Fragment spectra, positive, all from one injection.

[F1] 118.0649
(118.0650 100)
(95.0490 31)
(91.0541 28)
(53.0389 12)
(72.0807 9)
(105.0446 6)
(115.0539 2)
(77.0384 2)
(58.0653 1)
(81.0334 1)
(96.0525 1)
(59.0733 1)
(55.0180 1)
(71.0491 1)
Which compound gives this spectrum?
Best ion formula, uncertain: C8H8N+. Retention time: 5.4 min.

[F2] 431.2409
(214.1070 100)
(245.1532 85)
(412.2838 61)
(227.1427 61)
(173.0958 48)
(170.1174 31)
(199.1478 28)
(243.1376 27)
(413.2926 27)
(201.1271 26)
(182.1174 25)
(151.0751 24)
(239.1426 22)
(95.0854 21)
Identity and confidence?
Best ion formula, uncertain: C25H35O6+. A better scan would help confirm this. Retention time: 5.4 min.
Annotated peaks: 95.0854 C7H11+ | 151.0751 C9H11O2+ | 173.0958 C12H13O+ | 199.1478 C15H19+ | 201.1271 C14H17O+ | 227.1427 C16H19O+ | 239.1426 C17H19O+ loss of C8H16O5 | 243.1376 C16H19O2+ loss of C9H16O4 | 245.1532 C16H21O2+ loss of C9H14O4

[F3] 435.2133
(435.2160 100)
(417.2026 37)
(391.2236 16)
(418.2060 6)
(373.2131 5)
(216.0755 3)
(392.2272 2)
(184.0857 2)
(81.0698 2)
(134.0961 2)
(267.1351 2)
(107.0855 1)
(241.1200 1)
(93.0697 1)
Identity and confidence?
Ion C25H32NaO5+, likely [M+Na]+ of C25H32O5; structure open. Another ion of the same compound would help confirm this. Retention time: 5.4 min.
Annotated peaks: 81.0698 C6H9+ | 267.1351 C16H20NaO2+ loss of C9H12O3 | 373.2131 C24H30NaO2+ loss of CH2O3 | 391.2236 C24H32NaO3+ loss of CO2 | 417.2026 C25H30NaO4+ loss of H2O | 435.2160 C25H32NaO5+ precursor

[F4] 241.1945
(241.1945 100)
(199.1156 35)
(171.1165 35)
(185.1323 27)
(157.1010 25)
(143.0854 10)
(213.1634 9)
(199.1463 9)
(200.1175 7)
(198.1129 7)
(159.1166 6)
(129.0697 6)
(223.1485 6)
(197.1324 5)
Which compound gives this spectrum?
The ion is C18H25+. Retention time: 5.4 min.
Annotated peaks: 129.0697 C10H9+ loss of C8H16 | 143.0854 C11H11+ loss of C7H14 | 157.1010 C12H13+ loss of C6H12 | 159.1166 C12H15+ loss of C6H10 | 171.1165 C13H15+ loss of C5H10 | 185.1323 C14H17+ loss of C4H8 | 197.1324 C15H17+ loss of C3H8 | 213.1634 C16H21+ loss of C2H4 | 241.1945 C18H25+ precursor
Possible structures for C18H24 [M+H]+ (probability): octadeca-1,3,5,7,9,11,13-heptaene, C=CC=CC=CC=CC=CC=CC=CCCCC 0.07 | not listed 0.93

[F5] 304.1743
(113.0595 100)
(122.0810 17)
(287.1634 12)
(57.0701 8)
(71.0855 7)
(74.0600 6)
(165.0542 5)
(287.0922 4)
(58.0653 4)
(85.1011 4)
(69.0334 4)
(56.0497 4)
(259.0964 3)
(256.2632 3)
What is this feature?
[M+NH4]+ of C14H22O6; best candidate, uncertain: C=C(C)C(=O)OCCOCCOCCOC(=O)C(=C)C. Retention time: 5.4 min.
Annotated peaks: 57.0701 C4H9+ | 71.0855 C5H11+ | 113.0595 C6H9O2+ loss of C8H17NO4 | 165.0542 C9H9O3+ loss of C5H17NO3
Possible structures for C14H22O6 [M+NH4]+ (probability): C=C(C)C(=O)OCCOCCOCCOC(=O)C(=C)C 0.51 | C=C(C)C(=O)OC(C)OC(C)OC(C)OC(=O)C(=C)C 0.03 | not listed 0.46

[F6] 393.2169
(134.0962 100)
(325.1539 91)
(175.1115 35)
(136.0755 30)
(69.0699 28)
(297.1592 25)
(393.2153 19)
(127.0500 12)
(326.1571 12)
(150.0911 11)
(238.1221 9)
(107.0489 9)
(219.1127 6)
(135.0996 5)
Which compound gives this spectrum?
[M+H]+ of C24H28N2O3; probably Alternarizine A, CC(C)=CCOc1ccc(CC2NC(=O)C(Cc3ccccc3)N(C)C2=O)cc1 or a near isomer. Class: Carboxylic acids and derivatives. Retention time: 5.5 min.
Annotated peaks: 69.0699 C5H9+ | 107.0489 C7H7O+ | 127.0500 C5H7N2O2+ | 134.0962 C9H12N+ | 136.0755 C8H10NO+ | 150.0911 C9H12NO+ | 175.1115 C12H15O+ | 219.1127 C12H15N2O2+ loss of C12H14O | 238.1221 C16H16NO+ loss of C8H13NO2 | 297.1592 C18H21N2O2+ loss of C6H8O | 325.1539 C19H21N2O3+ loss of C5H8 | 393.2153 C24H29N2O3+ precursor
Possible structures for C24H28N2O3 [M+H]+ (probability): Alternarizine A, CC(C)=CCOc1ccc(CC2NC(=O)C(Cc3ccccc3)N(C)C2=O)cc1 0.72 | not listed 0.28

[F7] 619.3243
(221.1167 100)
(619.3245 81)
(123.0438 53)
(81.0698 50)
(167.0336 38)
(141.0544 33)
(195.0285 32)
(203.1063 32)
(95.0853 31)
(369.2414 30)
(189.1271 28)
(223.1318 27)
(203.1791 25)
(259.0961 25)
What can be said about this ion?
Ion C37H47O8+, likely [M+H]+ of C37H46O8; structure open. Another ion of the same compound would help confirm this. Retention time: 5.5 min.
Annotated peaks: 81.0698 C6H9+ | 95.0853 C7H11+ | 123.0438 C7H7O2+ | 141.0544 C7H9O3+ | 167.0336 C8H7O4+ | 189.1271 C13H17O+ | 195.0285 C9H7O5+ | 203.1063 C13H15O2+ | 203.1791 C15H23+ | 221.1167 C13H17O3+ | 223.1318 C13H19O3+ | 259.0961 C15H15O4+ | 369.2414 C24H33O3+ | 619.3245 C37H47O8+ precursor

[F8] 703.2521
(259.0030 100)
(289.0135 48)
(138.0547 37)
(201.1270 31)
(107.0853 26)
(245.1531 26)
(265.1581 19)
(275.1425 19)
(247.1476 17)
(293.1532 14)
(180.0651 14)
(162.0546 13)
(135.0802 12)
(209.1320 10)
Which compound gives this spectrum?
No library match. No formula scored well. Fragments with one fitting formula: 138.0547 C7H8NO2+, 135.0802 C9H11O+, 107.0853 C8H11+. Retention time: 5.5 min.

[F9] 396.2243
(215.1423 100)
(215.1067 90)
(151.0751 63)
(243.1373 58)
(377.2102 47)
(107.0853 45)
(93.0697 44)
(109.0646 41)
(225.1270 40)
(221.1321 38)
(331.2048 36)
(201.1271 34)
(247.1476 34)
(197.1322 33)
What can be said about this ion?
Best ion formula, uncertain: C25H31O4+. The selected precursor is its M+1 isotope peak. Retention time: 5.5 min.

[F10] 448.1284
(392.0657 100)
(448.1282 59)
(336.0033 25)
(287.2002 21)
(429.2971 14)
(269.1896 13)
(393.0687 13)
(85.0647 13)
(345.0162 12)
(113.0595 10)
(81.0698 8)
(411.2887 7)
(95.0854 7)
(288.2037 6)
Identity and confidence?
Likely metal adduct ion. Retention time: 5.5 min.

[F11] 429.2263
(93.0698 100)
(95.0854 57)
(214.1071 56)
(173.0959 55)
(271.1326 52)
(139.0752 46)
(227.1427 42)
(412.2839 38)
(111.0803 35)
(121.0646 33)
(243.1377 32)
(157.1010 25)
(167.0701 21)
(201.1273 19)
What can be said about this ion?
Ion C25H33O6+, likely [M+H]+ of C25H32O6; structure open. Retention time: 5.5 min.
Annotated peaks: 93.0698 C7H9+ | 95.0854 C7H11+ | 111.0803 C7H11O+ | 121.0646 C8H9O+ | 139.0752 C8H11O2+ | 157.1010 C12H13+ | 167.0701 C9H11O3+ | 173.0959 C12H13O+ | 201.1273 C14H17O+ | 227.1427 C16H19O+ | 243.1377 C16H19O2+ loss of C9H14O4 | 271.1326 C17H19O3+ loss of C8H14O3

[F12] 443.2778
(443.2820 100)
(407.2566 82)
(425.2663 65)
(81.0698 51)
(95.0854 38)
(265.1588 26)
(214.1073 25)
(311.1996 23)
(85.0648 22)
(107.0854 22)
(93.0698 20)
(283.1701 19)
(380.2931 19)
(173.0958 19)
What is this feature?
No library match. No formula scored well. Neutral losses: H2O to 425.2663, 2 H2O to 407.2566. Fragments with one fitting formula: 107.0854 C8H11+, 95.0854 C7H11+, 93.0698 C7H9+, 85.0648 C5H9O+, 81.0698 C6H9+. Retention time: 5.5 min.

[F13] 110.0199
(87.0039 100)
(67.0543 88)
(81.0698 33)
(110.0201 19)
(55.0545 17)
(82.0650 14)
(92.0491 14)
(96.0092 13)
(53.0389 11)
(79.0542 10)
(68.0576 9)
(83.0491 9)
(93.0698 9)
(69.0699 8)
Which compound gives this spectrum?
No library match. No formula scored well. Retention time: 5.5 min.

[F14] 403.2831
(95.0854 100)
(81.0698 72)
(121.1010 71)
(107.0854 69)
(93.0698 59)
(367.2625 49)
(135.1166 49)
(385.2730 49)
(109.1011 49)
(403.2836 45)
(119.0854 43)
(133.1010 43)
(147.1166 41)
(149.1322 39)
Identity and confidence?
[M+H]+ of C25H38O4; best candidate, uncertain: terpestacin, CC1=CCC2(C)C(=O)C(O)=C(C(C)CO)C2CC=C(C)C(O)CCC(C)=CCC1. Retention time: 5.5 min.
Annotated peaks: 81.0698 C6H9+ | 93.0698 C7H9+ | 95.0854 C7H11+ | 107.0854 C8H11+ | 109.1011 C8H13+ | 119.0854 C9H11+ | 121.1010 C9H13+ | 133.1010 C10H13+ | 135.1166 C10H15+ | 147.1166 C11H15+ | 149.1322 C11H17+ | 367.2625 C25H35O2+ loss of 2 H2O | 385.2730 C25H37O3+ loss of H2O | 403.2836 C25H39O4+ precursor
Possible structures for C25H38O4 [M+H]+ (probability): terpestacin, CC1=CCC2(C)C(=O)C(O)=C(C(C)CO)C2CC=C(C)C(O)CCC(C)=CCC1 0.51 | not listed 0.49

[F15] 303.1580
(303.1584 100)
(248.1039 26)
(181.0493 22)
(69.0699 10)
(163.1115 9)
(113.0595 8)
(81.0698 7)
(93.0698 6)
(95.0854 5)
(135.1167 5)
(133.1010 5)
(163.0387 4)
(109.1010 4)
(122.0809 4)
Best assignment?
Ion C18H23O4+, likely [M+H]+ of C18H22O4; structure open. Retention time: 5.5 min.
Annotated peaks: 69.0699 C5H9+ | 81.0698 C6H9+ | 93.0698 C7H9+ | 95.0854 C7H11+ | 109.1010 C8H13+ loss of C10H10O4 | 113.0595 C6H9O2+ loss of C12H14O2 | 133.1010 C10H13+ loss of C8H10O4 | 135.1167 C10H15+ loss of C8H8O4 | 163.0387 C9H7O3+ loss of C9H16O | 163.1115 C11H15O+ loss of C7H8O3 | 181.0493 C9H9O4+ loss of C9H14 | 248.1039 C14H16O4+• | 303.1584 C18H23O4+ precursor
Possible structures for C18H22O4 [M+H]+ (probability): prosolanapyrone III, CC=CC=CCCCCC=Cc1cc(OC)c(C=O)c(=O)o1 0.33 | Solanapyrone A, COc1cc(C2C(C)C=CC3CCCCC32)oc(=O)c1C=O 0.17 | not listed 0.50

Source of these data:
Species: Alternaria
Acquired on: Q Exactive
Extract: ethyl acetate
Method: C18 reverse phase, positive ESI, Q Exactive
Time: 3 weeks
Material: fungal culture extract
Data set: Chemical and Genetic Fungal Diversity
Accession: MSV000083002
